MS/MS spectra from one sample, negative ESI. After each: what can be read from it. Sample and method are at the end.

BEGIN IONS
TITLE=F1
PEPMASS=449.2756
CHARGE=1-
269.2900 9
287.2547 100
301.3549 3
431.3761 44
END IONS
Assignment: Composition C22H41O9-; not identified further. A better scan would help confirm this. Much of the strong signal is not assigned to this ion. Retention 3205 s. Collision energy 35.

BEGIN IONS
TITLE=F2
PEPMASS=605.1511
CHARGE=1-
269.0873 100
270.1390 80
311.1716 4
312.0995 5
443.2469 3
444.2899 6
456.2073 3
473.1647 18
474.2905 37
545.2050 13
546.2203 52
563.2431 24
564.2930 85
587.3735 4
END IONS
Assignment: Ion formula probably C28H29O15-. Much of the strong signal is not assigned to this ion. Retention 3194 s. Collision energy 35.

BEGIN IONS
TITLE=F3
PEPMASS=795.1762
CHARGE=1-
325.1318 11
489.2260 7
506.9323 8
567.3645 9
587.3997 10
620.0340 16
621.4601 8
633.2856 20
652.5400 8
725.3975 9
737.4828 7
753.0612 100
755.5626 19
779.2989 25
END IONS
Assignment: Ion formula probably C38H35O19-. A better scan would help confirm this. Much of the strong signal is not assigned to this ion. Retention 3189 s. Collision energy 35.

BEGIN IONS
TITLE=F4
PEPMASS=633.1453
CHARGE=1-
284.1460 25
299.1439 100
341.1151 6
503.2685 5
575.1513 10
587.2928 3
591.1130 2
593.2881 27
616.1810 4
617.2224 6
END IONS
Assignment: Ion formula probably C29H29O16-. A better scan would help confirm this. Estimated probability 0.89. Retention 3226 s. Collision energy 35.
Peak assignments: 299.1439 C22H19O-

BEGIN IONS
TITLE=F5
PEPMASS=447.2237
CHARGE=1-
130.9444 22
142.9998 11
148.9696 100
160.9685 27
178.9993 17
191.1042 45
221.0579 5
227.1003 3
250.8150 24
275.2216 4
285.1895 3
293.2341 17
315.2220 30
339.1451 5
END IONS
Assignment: Ion formula probably C21H35O10-. Much of the strong signal is not assigned to this ion. Retention 3198 s. Collision energy 35.

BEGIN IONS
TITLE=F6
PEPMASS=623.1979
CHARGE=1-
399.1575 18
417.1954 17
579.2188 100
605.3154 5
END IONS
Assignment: Ion formula probably C29H35O15-. A better scan would help confirm this. Much of the strong signal is not assigned to this ion. Retention 3235 s. Collision energy 35.

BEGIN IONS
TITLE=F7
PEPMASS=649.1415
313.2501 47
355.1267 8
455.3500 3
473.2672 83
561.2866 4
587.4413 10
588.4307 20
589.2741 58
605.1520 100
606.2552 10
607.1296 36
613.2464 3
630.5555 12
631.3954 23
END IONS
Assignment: Losses from the precursor: C2H2O to 607.1296, CO2 to 605.1520. Retention 3193 s. Collision energy 35.

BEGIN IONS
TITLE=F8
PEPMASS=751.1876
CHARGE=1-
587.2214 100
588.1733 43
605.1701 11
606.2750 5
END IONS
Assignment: Composition C37H35O17-; not identified further. A better scan would help confirm this. Much of the strong signal is not assigned to this ion. Retention 3191 s. Collision energy 35.

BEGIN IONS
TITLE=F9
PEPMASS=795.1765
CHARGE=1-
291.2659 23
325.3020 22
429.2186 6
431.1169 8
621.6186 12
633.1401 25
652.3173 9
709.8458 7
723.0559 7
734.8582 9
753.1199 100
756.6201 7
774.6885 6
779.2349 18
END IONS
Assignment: Ion formula probably C38H35O19-. A better scan would help confirm this. Much of the strong signal is not assigned to this ion. Retention 3192 s. Collision energy 35.

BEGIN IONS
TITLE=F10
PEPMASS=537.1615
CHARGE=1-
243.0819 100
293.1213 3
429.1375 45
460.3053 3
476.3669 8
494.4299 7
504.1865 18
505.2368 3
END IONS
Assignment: Candidate ion formulas, none certain: C26H33O8S2- (51% of fragment height). Retention 3242 s. Collision energy 35.

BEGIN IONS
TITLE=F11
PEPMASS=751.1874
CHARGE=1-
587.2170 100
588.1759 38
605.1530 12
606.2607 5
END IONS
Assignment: Composition C37H35O17-; not identified further. A better scan would help confirm this. Much of the strong signal is not assigned to this ion. Retention 3189 s. Collision energy 35.

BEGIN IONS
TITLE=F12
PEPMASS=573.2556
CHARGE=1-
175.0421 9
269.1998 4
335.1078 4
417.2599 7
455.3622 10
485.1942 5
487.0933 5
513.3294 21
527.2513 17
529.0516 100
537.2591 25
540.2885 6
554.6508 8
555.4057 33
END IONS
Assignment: Ion formula probably C27H41O13-. Much of the strong signal is not assigned to this ion. Retention 3236 s. Collision energy 35.

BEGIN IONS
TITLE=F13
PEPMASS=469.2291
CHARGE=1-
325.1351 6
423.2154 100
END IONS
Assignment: Ion formula probably C20H37O12-. This ion alone may not settle the call. Much of the strong signal is not assigned to this ion. Retention 3234 s. Collision energy 35.

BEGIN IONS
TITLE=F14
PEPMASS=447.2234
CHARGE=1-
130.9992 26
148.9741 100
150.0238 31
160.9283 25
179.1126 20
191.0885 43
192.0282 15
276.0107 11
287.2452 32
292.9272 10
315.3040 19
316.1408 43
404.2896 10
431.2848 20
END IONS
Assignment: Ion formula probably C21H35O10-. Much of the strong signal is not assigned to this ion. Retention 3208 s. Collision energy 35.

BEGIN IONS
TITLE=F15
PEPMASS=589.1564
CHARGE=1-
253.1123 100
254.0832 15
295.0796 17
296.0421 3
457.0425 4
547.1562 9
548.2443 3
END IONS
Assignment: Composition C28H29O14-; not identified further. A better scan would help confirm this. Much of the strong signal is not assigned to this ion. Retention 3223 s. Collision energy 35.

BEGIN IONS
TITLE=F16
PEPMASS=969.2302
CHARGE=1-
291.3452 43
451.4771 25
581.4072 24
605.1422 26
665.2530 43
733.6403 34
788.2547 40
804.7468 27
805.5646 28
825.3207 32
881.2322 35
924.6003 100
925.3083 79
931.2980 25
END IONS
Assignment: Ion formula probably C45H45O24-. Much of the strong signal is not assigned to this ion. Retention 3227 s. Collision energy 35.

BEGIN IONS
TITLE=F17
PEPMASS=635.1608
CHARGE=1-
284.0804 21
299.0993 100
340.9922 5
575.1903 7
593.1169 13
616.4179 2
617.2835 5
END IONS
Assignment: Ion formula probably C29H31O16-. This ion alone may not settle the call. Estimated probability 0.62. Retention 3193 s. Collision energy 35.
Peak assignments: 299.0993 C10H19O10-; 593.1169 C26H25O16-

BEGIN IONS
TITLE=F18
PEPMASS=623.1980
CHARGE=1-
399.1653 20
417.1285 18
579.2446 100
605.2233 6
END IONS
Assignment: Ion formula probably C29H35O15-. A better scan would help confirm this. Much of the strong signal is not assigned to this ion. Retention 3233 s. Collision energy 35.

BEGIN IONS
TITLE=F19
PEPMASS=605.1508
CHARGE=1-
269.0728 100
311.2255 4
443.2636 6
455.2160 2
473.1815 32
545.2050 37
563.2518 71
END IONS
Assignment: Ion formula probably C28H29O15-. Much of the strong signal is not assigned to this ion. Retention 3207 s. Collision energy 35.

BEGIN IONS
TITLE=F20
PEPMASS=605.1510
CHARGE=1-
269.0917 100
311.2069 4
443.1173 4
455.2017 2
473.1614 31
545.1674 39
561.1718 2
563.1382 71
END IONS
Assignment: Composition C28H29O15-; not identified further. A better scan would help confirm this. Much of the strong signal is not assigned to this ion. Retention 3237 s. Collision energy 35.

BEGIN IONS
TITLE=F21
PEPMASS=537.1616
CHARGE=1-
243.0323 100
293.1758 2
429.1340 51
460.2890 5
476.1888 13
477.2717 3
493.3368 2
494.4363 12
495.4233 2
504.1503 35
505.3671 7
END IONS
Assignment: Not annotated. Retention 3239 s. Collision energy 35.

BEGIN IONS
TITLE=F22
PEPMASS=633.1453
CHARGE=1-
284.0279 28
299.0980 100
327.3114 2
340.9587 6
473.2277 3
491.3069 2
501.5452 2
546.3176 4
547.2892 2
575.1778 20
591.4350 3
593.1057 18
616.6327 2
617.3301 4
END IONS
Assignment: Ion formula probably C29H29O16-. A better scan would help confirm this. Estimated probability 0.89. Retention 3227 s. Collision energy 35.
Peak assignments: 299.0980 C10H19O10-

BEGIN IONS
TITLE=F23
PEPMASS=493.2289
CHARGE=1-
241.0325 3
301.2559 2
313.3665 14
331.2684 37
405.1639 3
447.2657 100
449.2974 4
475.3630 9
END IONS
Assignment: Composition C22H37O12-; not identified further. A better scan would help confirm this. Much of the strong signal is not assigned to this ion. Retention 3197 s. Collision energy 35.

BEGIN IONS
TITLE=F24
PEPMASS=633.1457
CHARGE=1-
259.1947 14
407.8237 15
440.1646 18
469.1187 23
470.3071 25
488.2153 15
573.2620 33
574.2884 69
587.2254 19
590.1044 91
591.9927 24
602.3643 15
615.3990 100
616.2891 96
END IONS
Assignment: Ion formula probably C29H29O16-. Much of the strong signal is not assigned to this ion. Retention 3218 s. Collision energy 35.

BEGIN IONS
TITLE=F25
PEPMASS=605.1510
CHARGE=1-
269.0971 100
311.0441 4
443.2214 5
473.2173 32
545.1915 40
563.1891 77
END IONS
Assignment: Ion formula probably C28H29O15-. A better scan would help confirm this. Much of the strong signal is not assigned to this ion. Retention 3210 s. Collision energy 35.

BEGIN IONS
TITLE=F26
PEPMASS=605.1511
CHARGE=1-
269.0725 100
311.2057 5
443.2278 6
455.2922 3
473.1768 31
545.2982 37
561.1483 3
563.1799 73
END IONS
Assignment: Composition C28H29O15-; not identified further. A better scan would help confirm this. Much of the strong signal is not assigned to this ion. Retention 3235 s. Collision energy 35.

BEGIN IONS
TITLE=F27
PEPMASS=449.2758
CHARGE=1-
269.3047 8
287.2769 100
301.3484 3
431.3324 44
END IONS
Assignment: Composition C22H41O9-; not identified further. A better scan would help confirm this. Retention 3203 s. Collision energy 35.

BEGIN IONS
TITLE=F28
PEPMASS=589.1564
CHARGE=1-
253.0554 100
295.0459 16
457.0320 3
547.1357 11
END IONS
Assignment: Ion C28H29O14-, likely [M-H]- of C28H30O14; structure open. A better scan would help confirm this. Estimated probability 0.88. Retention 3220 s. Collision energy 35.
Peak assignments: 253.0554 C8H13O9-; 295.0459 C13H11O8-

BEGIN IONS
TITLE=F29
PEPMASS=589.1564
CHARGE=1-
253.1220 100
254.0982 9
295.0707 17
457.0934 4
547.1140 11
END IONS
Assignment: Composition C28H29O14-; not identified further. A better scan would help confirm this. Retention 3221 s. Collision energy 35.

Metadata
Listed for the study as a whole: Petroselinum crispum, blank sample
Mass spectrometer: LTQ-FT (Thermo Fisher Scientific)
Sample: treatment: greenhouse grown, 34S labeled; tissue: shoot; organism: Petroselinum crispum; cultivar: Paramount
Project: LC-MS analysis of parsley
Repository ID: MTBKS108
